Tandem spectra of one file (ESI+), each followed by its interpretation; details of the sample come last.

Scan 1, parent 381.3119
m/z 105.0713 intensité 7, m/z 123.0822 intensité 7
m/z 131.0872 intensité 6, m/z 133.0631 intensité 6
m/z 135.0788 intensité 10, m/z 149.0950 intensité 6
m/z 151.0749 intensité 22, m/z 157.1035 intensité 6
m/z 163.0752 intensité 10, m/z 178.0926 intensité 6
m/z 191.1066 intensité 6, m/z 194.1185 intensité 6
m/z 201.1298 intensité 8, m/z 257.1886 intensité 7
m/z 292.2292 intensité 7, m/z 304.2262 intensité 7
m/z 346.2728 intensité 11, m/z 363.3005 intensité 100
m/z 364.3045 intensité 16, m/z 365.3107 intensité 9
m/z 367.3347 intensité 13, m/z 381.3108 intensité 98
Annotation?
Best ion formula, uncertain: C22H41N2O3+. A better scan would help confirm this. Estimated probability 0.80. It comes off at 5.1 min.
Peaks: 381.3108 = C22H41N2O3+ (precursor) | 363.3005 = C22H39N2O2+ (H2O lost) | 346.2728 = C22H36NO2+ (H2O + NH3 lost) | 304.2262 = C19H30NO2+ (C3H11NO lost) | 194.1185 = C11H16NO2+ | 191.1066 = C12H15O2+ | 163.0752 = C10H11O2+ | 151.0749 = C9H11O2+ | 149.0950 = C10H13O+

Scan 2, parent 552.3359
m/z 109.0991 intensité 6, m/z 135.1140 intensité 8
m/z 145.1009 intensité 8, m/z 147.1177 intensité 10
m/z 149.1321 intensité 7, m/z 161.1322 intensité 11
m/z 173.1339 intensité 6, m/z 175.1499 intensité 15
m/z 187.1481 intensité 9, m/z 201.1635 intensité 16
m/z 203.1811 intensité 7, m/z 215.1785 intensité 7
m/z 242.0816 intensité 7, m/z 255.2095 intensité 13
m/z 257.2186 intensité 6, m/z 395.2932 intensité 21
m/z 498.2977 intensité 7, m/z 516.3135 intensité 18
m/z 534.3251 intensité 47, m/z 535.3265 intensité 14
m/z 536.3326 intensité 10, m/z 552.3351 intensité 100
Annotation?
Best ion formula, uncertain: C30H50NO6S+. A better scan would help confirm this. Estimated probability 0.77. It comes off at 5.1 min.
Peaks: 552.3351 = C30H50NO6S+ (precursor) | 534.3251 = C30H48NO5S+ (H2O lost) | 516.3135 = C30H46NO4S+ (2 H2O lost) | 498.2977 = C27H46O6S+• | 395.2932 = C27H39O2+ | 255.2095 = C19H27+ | 242.0816 = C14H12NO3+ | 215.1785 = C16H23+ | 201.1635 = C15H21+ | 187.1481 = C14H19+ | 161.1322 = C12H17+ | 149.1321 = C11H17+ | 147.1177 = C11H15+ | 145.1009 = C11H13+

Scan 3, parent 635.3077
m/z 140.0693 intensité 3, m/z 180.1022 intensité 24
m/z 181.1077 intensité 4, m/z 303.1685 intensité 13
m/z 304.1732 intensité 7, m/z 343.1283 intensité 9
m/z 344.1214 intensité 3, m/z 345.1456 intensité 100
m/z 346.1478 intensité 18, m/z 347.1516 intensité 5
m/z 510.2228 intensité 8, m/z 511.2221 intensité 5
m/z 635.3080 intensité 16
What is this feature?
Ion C34H43N4O8+, likely [M+H]+ of C34H42N4O8; structure open. Class: Tetrapyrroles and derivatives. Estimated probability 0.86. It comes off at 5.1 min.
Peaks: 635.3080 = C34H43N4O8+ (precursor) | 510.2228 = C27H32N3O7+ | 345.1456 = C18H21N2O5+ | 343.1283 = C18H19N2O5+ | 303.1685 = C17H23N2O3+ | 180.1022 = C10H14NO2+

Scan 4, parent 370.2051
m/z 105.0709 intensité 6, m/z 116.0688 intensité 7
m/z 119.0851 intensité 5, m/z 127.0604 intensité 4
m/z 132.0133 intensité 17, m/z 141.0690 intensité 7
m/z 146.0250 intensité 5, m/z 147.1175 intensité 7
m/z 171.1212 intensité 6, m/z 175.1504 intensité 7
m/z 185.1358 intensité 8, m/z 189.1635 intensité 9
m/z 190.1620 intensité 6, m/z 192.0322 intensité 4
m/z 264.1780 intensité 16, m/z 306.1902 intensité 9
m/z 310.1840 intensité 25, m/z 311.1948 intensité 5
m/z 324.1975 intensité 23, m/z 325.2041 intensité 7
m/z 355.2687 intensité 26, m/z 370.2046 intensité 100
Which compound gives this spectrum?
Ion C19H32NO4S+, likely [M+H]+ of C19H31NO4S; structure open. A better scan would help confirm this. Estimated probability 0.85. It comes off at 5.1 min.
Peaks: 370.2046 = C19H32NO4S+ (precursor) | 324.1975 = C18H30NO2S+ (CH2O2 lost) | 310.1840 = C17H28NO2S+ (C2H4O2 lost) | 306.1902 = C18H28NOS+ (CH2O2 + H2O lost) | 264.1780 = C16H26NS+ | 192.0322 = C6H10NO4S+ | 190.1620 = C10H24NS+ | 189.1635 = C14H21+ | 185.1358 = C11H21S+ | 175.1504 = C10H23S+ | 171.1212 = C10H19S+ | 147.1175 = C11H15+ | 141.0690 = C11H9+ | 119.0851 = C9H11+ | 105.0709 = C8H9+

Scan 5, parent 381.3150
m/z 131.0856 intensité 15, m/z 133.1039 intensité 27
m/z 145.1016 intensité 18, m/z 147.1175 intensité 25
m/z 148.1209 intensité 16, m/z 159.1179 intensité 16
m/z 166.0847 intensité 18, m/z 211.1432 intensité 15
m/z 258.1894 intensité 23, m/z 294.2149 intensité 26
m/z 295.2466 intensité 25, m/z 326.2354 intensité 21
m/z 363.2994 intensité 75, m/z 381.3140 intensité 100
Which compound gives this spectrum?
Best ion formula, uncertain: C27H41O+. Possibly formed in the source. It comes off at 5.2 min.

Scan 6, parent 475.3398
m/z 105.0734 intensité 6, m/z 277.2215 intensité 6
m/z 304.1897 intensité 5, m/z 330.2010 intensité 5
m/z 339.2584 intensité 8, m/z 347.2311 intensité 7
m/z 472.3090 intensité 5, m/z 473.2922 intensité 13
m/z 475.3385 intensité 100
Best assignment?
The ion is C27H48NaO5+. This ion alone may not settle the call. It comes off at 5.2 min.

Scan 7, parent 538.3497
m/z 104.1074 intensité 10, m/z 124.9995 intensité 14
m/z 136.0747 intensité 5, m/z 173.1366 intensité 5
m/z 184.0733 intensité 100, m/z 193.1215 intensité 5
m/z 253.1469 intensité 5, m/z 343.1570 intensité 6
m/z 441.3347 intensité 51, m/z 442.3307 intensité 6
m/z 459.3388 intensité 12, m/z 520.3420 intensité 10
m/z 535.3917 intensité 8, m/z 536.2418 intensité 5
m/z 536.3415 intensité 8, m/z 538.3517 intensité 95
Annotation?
Ion C26H53NO8P+, likely [M+H]+ of C26H52NO8P; structure open. Class: Glycerophospholipids. Estimated probability 0.94. It comes off at 5.3 min.
Peaks: 538.3517 = C26H53NO8P+ (precursor) | 520.3420 = C26H51NO7P+ (H2O lost) | 442.3307 = C21H49NO6P+ (C5H4O2 lost) | 441.3347 = C22H50O6P+ (C4H3NO2 lost) | 193.1215 = C12H17O2+ | 184.0733 = C5H15NO4P+ | 136.0747 = C8H10NO+ | 124.9995 = C2H6O4P+ | 104.1074 = C5H14NO+

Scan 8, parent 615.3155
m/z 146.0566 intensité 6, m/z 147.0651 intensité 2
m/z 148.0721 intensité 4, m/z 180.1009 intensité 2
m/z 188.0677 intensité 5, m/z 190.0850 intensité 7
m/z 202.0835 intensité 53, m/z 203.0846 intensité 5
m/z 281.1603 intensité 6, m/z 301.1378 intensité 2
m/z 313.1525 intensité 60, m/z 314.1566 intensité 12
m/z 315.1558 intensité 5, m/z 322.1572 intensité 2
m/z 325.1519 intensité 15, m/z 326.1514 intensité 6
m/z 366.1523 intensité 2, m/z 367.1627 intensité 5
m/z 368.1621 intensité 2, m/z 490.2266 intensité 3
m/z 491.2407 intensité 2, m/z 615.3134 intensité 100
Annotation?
Tentatively Urobilinogen, CCC1=C(C)C(Cc2[nH]c(Cc3[nH]c(CC4NC(=O)C(C)=C4CC)c(C)c3CCC(=O)O)c(CCC(=O)O)c2C)NC1=O (C33H44N4O6, [M+Na]+). Class: Tetrapyrroles and derivatives. Estimated probability 0.55. It comes off at 5.3 min.
Peaks: 615.3134 = C33H44N4NaO6+ (precursor) | 281.1603 = C13H21N4O3+ | 148.0721 = C4H10N3O3+
Ranked candidates for C33H44N4O6 [M+Na]+: Urobilinogen, CCC1=C(C)C(Cc2[nH]c(Cc3[nH]c(CC4NC(=O)C(C)=C4CC)c(C)c3CCC(=O)O)c(CCC(=O)O)c2C)NC1=O: 55% | CCC1=C(C)C(Cc2[nH]c(Cc3[nH]c(CC4NC(=O)C(CC)=C4C)c(C)c3CCC(=O)O)c(CCC(=O)O)c2C)NC1=O: 16% | not listed: 29%

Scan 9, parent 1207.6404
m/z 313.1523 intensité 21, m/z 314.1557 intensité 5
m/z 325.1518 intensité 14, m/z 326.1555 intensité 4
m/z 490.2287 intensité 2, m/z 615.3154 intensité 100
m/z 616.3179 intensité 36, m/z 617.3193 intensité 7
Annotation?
The ion is C66H88N8NaO12+. Much of the strong signal is not assigned to this ion. It comes off at 5.3 min.

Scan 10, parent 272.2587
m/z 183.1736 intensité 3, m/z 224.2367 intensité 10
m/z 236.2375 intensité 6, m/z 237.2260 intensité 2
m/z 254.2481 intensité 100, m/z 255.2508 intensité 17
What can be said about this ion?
Tentatively the lipid SPB 16:1;O2 (C16H33NO2, [M+H]+). Estimated probability 0.50. It comes off at 5.4 min.
Peaks: 254.2481 = C16H32NO+ (H2O lost) | 236.2375 = C16H30N+ (2 H2O lost) | 224.2367 = C15H30N+ (CH4O2 lost)

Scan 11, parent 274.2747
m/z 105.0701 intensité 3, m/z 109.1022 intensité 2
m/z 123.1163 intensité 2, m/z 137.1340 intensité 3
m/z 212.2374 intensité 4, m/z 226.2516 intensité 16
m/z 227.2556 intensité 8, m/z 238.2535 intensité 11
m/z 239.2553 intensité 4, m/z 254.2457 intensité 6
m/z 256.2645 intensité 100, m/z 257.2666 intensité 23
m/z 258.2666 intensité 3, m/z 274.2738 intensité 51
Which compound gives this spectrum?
Tentatively Lauryldiethanolamine, CCCCCCCCCCCCN(CCO)CCO or a related isomer (C16H35NO2, [M+H]+). Estimated probability 0.67. It comes off at 5.5 min.
Peaks: 274.2738 = C16H36NO2+ (precursor) | 256.2645 = C16H34NO+ (H2O lost) | 238.2535 = C16H32N+ (2 H2O lost) | 226.2516 = C15H32N+ (CH4O2 lost)
Ranked candidates for C16H35NO2 [M+H]+: Lauryldiethanolamine, CCCCCCCCCCCCN(CCO)CCO: 67% | not listed: 33%

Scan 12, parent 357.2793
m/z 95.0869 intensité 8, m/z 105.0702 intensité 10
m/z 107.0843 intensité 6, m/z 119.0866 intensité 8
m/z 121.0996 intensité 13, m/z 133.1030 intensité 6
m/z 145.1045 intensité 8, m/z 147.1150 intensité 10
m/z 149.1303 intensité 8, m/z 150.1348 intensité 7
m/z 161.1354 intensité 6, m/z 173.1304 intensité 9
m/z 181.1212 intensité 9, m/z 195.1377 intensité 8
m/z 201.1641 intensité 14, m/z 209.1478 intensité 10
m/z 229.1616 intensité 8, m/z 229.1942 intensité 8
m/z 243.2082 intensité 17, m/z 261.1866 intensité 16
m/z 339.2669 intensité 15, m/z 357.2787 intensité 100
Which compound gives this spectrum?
The ion is C24H37O2+. It comes off at 5.5 min.

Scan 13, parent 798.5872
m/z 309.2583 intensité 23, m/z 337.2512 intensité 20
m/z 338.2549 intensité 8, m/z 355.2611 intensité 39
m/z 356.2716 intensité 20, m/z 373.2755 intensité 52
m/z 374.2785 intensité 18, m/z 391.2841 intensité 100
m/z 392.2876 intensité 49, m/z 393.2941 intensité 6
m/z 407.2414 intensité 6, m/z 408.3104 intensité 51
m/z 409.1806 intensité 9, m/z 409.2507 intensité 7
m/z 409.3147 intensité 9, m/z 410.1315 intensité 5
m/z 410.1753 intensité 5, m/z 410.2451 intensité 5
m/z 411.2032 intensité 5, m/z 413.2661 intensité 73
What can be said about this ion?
Best ion formula, uncertain: C48H80NO8+. This ion alone may not settle the call. Estimated probability 0.75. It comes off at 5.6 min.
Peaks: 413.2661 = C26H37O4+ | 411.2032 = C21H31O8+ | 409.2507 = C30H33O+ | 409.1806 = C28H25O3+ | 408.3104 = C24H42NO4+ | 407.2414 = C23H35O6+ | 391.2841 = C24H39O4+ | 373.2755 = C24H37O3+ | 356.2716 = C24H36O2+• | 355.2611 = C24H35O2+ | 337.2512 = C24H33O+ | 309.2583 = C23H33+

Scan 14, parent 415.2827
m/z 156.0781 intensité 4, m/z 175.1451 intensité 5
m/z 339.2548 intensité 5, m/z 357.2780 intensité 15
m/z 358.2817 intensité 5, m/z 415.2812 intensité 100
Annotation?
Ion C24H40NaO4+, likely [M+Na]+ of C24H40O4; structure open. Estimated probability 0.77. It comes off at 6.0 min.
Peaks: 415.2812 = C24H40NaO4+ (precursor) | 339.2548 = C20H35O4+ (C4H5Na lost)
Ranked candidates for C24H40O4 [M+Na]+: Deoxycholic acid, CC(CCC(=O)O)C1CCC2C3CCC4CC(O)CCC4(C)C3CC(O)C12C: 27% | Hyodeoxycholic acid, CC(CCC(=O)O)C1CCC2C3CC(O)C4CC(O)CCC4(C)C3CCC12C: 4% | not listed: 69%

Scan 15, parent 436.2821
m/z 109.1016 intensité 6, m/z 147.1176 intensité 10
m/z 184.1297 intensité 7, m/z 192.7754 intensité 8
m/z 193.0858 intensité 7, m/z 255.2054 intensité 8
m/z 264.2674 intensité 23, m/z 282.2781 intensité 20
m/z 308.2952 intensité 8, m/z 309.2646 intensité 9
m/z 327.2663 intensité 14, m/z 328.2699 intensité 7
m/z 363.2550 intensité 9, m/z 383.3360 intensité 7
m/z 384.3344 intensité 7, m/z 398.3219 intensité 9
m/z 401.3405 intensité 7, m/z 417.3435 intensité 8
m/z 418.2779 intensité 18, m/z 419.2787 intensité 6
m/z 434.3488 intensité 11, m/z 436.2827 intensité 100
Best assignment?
Best ion formula, uncertain: C21H43NO6P+. A better scan would help confirm this. Estimated probability 0.73. It comes off at 6.3 min.
Peaks: 436.2827 = C21H43NO6P+ (precursor) | 308.2952 = C20H38NO+ | 282.2781 = C18H36NO+ | 264.2674 = C18H34N+ | 193.0858 = C11H13O3+ | 147.1176 = C11H15+ | 109.1016 = C8H13+

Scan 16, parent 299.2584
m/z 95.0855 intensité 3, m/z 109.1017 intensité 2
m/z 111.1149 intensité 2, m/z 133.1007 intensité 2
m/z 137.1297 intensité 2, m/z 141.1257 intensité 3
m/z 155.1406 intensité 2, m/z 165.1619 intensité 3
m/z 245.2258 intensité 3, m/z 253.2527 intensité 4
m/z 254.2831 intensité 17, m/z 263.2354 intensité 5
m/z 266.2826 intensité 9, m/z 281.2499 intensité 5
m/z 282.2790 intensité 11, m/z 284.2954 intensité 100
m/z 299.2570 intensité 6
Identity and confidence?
Best ion formula, uncertain: C18H35O3+. A better scan would help confirm this. Much of the strong signal is not assigned to this ion. It comes off at 6.4 min.

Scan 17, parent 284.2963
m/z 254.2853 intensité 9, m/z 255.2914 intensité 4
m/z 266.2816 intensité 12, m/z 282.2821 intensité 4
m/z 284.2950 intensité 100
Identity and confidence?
Best ion formula, uncertain: C18H38NO+. Possibly formed in the source. It comes off at 6.4 min.

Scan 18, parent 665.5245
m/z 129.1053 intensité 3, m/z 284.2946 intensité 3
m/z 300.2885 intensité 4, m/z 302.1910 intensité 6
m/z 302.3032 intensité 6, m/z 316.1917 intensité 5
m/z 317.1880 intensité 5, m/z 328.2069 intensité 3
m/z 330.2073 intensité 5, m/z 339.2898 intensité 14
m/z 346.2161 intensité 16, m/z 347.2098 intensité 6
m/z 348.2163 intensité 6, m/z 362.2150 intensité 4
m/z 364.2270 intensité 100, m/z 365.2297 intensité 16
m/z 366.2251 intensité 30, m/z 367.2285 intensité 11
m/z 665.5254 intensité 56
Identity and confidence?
Ranked ion formulas (unconfirmed): C35H74N2O7P+, score 0.20. It comes off at 6.4 min.

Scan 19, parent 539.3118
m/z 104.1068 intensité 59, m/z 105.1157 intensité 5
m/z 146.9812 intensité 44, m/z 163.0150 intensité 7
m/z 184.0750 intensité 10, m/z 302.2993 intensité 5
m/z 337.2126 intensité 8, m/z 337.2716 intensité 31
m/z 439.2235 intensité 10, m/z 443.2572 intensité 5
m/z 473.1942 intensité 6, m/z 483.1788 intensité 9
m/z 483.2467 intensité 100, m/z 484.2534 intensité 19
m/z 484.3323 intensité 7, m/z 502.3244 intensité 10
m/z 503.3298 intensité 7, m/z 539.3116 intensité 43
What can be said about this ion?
Mass differences fit C4H8 to 483.2467. Fragments with one fitting formula: 104.1068 C5H14NO+. Possible markers: 104.1068 (choline). It comes off at 6.5 min.

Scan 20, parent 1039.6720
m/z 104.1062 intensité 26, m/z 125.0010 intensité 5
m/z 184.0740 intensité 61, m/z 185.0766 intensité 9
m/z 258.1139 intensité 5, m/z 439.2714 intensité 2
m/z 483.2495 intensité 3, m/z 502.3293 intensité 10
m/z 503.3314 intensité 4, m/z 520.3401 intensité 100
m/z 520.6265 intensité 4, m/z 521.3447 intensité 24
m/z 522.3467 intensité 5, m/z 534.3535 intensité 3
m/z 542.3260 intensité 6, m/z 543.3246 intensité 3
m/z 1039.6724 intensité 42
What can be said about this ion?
Best ion formula, uncertain: C52H101N2O14P2+. It comes off at 6.5 min.

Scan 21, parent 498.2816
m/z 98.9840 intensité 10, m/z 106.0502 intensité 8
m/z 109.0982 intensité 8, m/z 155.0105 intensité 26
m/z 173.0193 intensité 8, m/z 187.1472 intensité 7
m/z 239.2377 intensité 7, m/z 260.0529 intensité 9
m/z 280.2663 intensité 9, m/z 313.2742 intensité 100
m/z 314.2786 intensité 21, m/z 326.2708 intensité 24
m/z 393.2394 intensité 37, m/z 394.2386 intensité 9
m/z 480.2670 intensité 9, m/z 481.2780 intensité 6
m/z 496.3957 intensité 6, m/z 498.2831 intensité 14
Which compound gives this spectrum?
Probably LPS 16:0, C22H44NO9P, as [M+H]+. Estimated probability 0.73. It comes off at 6.6 min.
Peaks: 498.2831 = C22H45NO9P+ (precursor) | 393.2394 = C19H38O6P+ | 326.2708 = C19H36NO3+ | 313.2742 = C19H37O3+ | 260.0529 = C6H15NO8P+ | 239.2377 = C16H31O+ | 187.1472 = C14H19+ | 155.0105 = C3H8O5P+ | 106.0502 = C3H8NO3+ | 98.9840 = H4O4P+

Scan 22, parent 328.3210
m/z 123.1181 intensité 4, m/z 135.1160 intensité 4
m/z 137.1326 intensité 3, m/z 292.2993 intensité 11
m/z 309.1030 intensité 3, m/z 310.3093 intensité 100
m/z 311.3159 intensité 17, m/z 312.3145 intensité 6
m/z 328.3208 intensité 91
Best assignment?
The ion is C20H42NO2+. A better scan would help confirm this. Estimated probability 0.95. It comes off at 6.8 min.
Peaks: 328.3208 = C20H42NO2+ (precursor) | 310.3093 = C20H40NO+ (H2O lost) | 292.2993 = C20H38N+ (2 H2O lost) | 135.1160 = C10H15+

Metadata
Sample origin: Homo sapiens
Instrument: maXis
Study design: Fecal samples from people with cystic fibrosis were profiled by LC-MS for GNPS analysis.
Run details: material: feces; clinical group: cystic fibrosis
Title: CF Fecal study
